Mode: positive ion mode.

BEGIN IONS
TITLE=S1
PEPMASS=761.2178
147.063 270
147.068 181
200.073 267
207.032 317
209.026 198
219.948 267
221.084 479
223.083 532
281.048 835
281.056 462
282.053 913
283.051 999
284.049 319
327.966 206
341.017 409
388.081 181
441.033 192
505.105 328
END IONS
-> Likely siloxane background ion. A better scan would help confirm this. Retention 14.1 min. Energy setting: 15.

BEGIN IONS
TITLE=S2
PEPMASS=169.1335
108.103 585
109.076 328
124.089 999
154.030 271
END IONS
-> Tentative composition C9H17N2O+. The spectrum may be mixed. Retention 14.0 min. Energy setting: 15.
Assigned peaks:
  109.076 = C6H9N2+

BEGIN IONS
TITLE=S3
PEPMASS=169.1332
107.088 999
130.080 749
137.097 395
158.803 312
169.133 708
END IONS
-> The ion is C9H17N2O+. A better scan would help confirm this. Some main peaks are unassigned, so the spectrum may be mixed. Retention 23.2 min. Energy setting: 15.

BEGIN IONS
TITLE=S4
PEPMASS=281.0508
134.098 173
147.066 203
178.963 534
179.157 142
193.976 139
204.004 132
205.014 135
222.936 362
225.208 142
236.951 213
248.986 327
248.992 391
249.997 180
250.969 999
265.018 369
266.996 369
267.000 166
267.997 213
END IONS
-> Unknown. Retention 18.1 min. Energy setting: 15.

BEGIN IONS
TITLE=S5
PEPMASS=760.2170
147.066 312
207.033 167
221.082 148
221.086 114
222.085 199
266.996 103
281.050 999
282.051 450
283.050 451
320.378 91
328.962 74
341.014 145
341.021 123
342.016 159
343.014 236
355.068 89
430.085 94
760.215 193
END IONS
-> Likely siloxane background ion. Retention 19.9 min. Energy setting: 15.

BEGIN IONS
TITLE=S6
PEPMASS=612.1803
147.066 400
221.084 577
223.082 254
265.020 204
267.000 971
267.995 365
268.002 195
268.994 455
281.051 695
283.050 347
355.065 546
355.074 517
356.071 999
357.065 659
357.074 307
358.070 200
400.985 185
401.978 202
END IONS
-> Likely siloxane background ion. A better scan would help confirm this. Retention 16.4 min. Energy setting: 15.

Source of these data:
Acquired on: Waters SYNAPT G2-S
